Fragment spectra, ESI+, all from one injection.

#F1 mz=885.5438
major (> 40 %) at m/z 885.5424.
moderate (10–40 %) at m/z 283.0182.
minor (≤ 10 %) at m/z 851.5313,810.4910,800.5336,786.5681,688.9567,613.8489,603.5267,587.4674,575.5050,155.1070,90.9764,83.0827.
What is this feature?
Ion formula probably C45H83NaO13P+. Estimated probability 0.69.
Peaks:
  155.1070 = C9H15O2+
  283.0182 = C6H13NaO9P+
  575.5050 = C37H67O4+
  885.5424 = precursor

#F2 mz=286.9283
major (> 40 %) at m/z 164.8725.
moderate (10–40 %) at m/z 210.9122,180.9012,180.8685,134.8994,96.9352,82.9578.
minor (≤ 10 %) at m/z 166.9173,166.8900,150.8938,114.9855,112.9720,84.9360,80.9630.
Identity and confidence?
Reads as inorganic or metal-containing ion. Estimated probability 0.80.

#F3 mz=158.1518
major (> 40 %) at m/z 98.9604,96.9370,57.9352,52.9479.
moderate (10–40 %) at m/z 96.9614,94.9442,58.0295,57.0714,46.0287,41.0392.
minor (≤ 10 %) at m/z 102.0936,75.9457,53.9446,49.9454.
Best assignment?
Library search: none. Formula: undetermined.

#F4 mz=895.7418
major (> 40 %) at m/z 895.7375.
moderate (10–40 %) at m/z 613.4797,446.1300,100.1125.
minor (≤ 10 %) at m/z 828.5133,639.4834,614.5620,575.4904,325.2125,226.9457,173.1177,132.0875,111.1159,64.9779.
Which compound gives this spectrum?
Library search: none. Formula: undetermined. Fragments with one fitting formula: 111.1159 C8H15+, 100.1125 C6H14N+.

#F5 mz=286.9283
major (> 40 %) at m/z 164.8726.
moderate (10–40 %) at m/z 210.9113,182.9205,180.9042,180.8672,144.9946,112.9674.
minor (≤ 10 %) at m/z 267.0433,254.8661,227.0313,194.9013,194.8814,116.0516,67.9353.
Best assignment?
Reads as inorganic or metal-containing ion. Estimated probability 0.80.

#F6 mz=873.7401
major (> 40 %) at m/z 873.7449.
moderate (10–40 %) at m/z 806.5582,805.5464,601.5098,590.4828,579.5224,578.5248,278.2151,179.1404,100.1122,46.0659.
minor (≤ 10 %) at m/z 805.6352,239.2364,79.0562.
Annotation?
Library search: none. Formula: undetermined. Fragments with one fitting formula: 100.1122 C6H14N+, 46.0659 C2H8N+.

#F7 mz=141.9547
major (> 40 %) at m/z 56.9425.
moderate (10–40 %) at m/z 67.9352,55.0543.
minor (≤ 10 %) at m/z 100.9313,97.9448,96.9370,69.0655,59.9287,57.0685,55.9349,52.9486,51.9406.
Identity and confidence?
Reads as inorganic or metal-containing ion. Estimated probability 0.80.

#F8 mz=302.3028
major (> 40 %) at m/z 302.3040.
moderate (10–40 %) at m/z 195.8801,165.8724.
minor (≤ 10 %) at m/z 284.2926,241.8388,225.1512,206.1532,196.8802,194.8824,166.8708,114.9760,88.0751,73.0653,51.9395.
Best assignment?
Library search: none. Formula: undetermined. Neutral losses: H2O to 284.2926. Fragments with one fitting formula: 88.0751 C4H10NO+, 73.0653 C4H9O+.

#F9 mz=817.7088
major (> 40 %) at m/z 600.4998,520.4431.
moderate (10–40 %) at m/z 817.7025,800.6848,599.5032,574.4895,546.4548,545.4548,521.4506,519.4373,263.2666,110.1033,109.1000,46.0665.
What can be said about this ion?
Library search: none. Formula: undetermined. Neutral losses: NH3 to 800.6848.

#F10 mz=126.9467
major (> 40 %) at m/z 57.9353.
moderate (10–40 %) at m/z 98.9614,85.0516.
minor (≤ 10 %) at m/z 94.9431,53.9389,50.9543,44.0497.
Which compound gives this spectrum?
Reads as inorganic or metal-containing ion. Estimated probability 0.80.

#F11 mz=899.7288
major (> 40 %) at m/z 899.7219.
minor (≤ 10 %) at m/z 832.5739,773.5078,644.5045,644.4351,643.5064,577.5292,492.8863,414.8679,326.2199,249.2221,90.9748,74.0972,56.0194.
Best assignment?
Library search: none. Formula: undetermined. Fragments with one fitting formula: 74.0972 C4H12N+.

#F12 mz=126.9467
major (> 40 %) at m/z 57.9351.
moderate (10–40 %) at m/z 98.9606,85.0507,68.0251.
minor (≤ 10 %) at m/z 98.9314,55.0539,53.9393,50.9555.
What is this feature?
Reads as inorganic or metal-containing ion. Estimated probability 0.80.

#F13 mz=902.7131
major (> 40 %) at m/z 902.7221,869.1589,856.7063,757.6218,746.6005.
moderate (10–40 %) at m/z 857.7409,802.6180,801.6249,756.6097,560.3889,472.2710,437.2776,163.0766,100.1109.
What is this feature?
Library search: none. Formula: undetermined. Neutral losses: CH2O2 to 856.7063. Fragments with one fitting formula: 100.1109 C6H14N+.

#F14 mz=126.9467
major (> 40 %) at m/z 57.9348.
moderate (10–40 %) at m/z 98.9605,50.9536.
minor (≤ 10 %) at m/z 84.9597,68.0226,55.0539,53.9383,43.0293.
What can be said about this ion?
Reads as inorganic or metal-containing ion. Estimated probability 0.80.

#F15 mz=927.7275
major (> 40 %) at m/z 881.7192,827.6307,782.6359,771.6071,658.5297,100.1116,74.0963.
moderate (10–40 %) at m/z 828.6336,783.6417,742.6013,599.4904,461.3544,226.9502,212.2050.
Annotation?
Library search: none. Formula: undetermined. Neutral losses: CH2O2 to 881.7192. Fragments with one fitting formula: 100.1116 C6H14N+, 74.0963 C4H12N+.

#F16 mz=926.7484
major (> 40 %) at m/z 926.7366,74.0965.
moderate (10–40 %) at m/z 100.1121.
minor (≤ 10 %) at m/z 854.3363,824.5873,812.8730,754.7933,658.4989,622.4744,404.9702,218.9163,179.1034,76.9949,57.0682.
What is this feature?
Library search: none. Formula: undetermined. Fragments with one fitting formula: 100.1121 C6H14N+, 74.0965 C4H12N+.

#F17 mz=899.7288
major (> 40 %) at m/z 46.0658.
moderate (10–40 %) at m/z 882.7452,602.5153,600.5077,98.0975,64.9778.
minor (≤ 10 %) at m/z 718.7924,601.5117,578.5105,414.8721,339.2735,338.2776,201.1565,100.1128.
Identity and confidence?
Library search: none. Formula: undetermined. Fragments with one fitting formula: 100.1128 C6H14N+, 46.0658 C2H8N+.

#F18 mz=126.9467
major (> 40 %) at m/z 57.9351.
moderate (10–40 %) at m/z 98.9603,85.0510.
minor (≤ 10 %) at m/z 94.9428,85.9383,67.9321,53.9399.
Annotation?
Reads as inorganic or metal-containing ion. Estimated probability 0.80.

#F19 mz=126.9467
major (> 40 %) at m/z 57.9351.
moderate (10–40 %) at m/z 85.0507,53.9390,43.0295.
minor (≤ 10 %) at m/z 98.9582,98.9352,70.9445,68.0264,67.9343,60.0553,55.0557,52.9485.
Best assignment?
Reads as inorganic or metal-containing ion. Estimated probability 0.80.

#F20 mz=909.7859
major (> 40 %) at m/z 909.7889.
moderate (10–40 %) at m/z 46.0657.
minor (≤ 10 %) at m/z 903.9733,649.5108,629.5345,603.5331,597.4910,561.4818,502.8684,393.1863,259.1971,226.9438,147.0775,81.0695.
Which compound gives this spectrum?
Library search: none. Formula: undetermined. Fragments with one fitting formula: 81.0695 C6H9+, 46.0657 C2H8N+.

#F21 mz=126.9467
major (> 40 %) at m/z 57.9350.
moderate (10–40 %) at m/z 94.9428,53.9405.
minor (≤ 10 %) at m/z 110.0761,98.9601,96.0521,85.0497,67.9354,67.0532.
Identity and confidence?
Reads as inorganic or metal-containing ion. Estimated probability 0.80.

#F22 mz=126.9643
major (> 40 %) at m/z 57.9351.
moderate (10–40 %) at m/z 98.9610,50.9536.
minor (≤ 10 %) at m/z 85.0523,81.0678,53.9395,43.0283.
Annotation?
Reads as inorganic or metal-containing ion. Estimated probability 0.80.

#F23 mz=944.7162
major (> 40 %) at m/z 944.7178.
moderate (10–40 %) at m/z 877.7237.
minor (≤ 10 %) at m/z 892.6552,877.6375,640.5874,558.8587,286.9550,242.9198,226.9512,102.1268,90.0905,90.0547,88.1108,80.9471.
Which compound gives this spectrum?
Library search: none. Formula: undetermined. Fragments with one fitting formula: 102.1268 C6H16N+, 90.0905 C4H12NO+, 90.0547 C3H8NO2+, 88.1108 C5H14N+.

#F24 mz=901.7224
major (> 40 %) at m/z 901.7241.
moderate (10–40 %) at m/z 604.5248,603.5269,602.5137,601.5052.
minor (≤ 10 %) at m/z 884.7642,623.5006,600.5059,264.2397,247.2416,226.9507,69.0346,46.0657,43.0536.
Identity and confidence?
Ion formula probably C57H98NaO6+. This spectrum alone may not be enough to confirm it.

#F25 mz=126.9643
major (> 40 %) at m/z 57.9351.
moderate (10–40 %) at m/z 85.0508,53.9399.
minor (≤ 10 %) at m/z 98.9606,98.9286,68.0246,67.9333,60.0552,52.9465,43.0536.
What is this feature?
Reads as inorganic or metal-containing ion. Estimated probability 0.80.

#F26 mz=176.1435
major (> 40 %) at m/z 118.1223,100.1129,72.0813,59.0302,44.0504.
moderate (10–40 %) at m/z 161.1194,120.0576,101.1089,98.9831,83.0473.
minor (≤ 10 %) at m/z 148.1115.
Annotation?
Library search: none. Formula: undetermined. Fragments with one fitting formula: 148.1115 C10H14N+, 100.1129 C6H14N+, 72.0813 C4H10N+, 44.0504 C2H6N+.

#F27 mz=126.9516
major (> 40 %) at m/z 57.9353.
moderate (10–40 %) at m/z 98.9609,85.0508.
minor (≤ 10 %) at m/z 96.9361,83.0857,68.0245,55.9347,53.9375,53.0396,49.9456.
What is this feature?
Reads as inorganic or metal-containing ion. Estimated probability 0.80.

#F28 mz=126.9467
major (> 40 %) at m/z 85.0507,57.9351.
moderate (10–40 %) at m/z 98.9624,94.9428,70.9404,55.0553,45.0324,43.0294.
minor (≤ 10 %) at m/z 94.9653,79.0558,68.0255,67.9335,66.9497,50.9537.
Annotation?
Reads as inorganic or metal-containing ion. Estimated probability 0.80.

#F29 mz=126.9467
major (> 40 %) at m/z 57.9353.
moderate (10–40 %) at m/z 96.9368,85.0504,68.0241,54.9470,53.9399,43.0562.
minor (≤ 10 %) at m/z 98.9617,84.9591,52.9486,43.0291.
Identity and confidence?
Reads as inorganic or metal-containing ion. Estimated probability 0.80.

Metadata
Sample origin: Homo sapiens
Mass spectrometer: 6545 Q-TOF LC/MS
Title: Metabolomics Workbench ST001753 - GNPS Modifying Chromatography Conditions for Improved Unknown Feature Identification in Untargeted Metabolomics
Keywords: GNPS
